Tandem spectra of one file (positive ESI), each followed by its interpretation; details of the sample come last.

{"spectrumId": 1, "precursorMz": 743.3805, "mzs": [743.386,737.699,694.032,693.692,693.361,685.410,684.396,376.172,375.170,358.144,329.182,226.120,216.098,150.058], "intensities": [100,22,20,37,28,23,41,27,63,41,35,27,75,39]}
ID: No annotation. Elutes at 2.8 min.

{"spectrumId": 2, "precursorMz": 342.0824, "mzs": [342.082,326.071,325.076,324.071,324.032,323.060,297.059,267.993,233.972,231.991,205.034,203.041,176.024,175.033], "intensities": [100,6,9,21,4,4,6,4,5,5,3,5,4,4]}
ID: Likely alpha-Hydroxymidazolam, OCc1ncc2n1-c1ccc(Cl)cc1C(c1ccccc1F)=NC2 (C18H13ClFN3O, [M+H]+). Likely class: Benzodiazepines. Elutes at 3.0 min.
Peak assignments: 175.033 C8H9ClFO+ | 297.059 C17H11ClFN2+ loss of CH3NO | 324.071 C18H12ClFN3+ loss of H2O | 342.082 precursor
Possible structures for C18H13ClFN3O [M+H]+ (probability): alpha-Hydroxymidazolam, OCc1ncc2n1-c1ccc(Cl)cc1C(c1ccccc1F)=NC2 71% | 4-hydroxymidazolam, Cc1ncc2n1-c1ccc(Cl)cc1C(c1ccccc1F)=NC2O 9% | something else 20%

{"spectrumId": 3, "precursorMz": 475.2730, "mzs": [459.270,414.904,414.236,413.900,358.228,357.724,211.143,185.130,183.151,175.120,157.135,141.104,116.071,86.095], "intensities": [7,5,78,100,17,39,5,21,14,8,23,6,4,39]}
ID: Fragments with one fitting formula: 141.104 C7H13N2O+, 86.095 C5H12N+. Commonly read as 86.095 (leucine or isoleucine immonium), though other structures fit. Elutes at 2.5 min.

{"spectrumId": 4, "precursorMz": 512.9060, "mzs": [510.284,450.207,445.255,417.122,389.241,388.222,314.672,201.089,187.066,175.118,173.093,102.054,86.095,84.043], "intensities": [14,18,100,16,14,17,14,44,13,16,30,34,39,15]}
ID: Fragments with one fitting formula: 102.054 C4H8NO2+, 86.095 C5H12N+. Commonly read as 86.095 (leucine or isoleucine immonium), though other structures fit. Elutes at 2.5 min.

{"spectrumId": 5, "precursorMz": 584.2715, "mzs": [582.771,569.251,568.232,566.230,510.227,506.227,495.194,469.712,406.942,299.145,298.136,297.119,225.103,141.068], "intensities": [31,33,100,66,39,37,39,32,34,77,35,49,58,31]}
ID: Mass differences fit C6H6 to 506.227. Elutes at 4.0 min.

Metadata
Organism or sample type: Homo sapiens
Instrument: maXis
Preparation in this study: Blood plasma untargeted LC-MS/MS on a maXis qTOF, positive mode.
Sample: treatment: probe drugs (omeprazole, dextromethorphan, caffeine, midazolam); material: blood plasma; clinical group: after antibiotics; time: 060 min after dosing; method: LC-MS/MS positive mode maXis
Dataset: INN - Drug Metabolism Blood
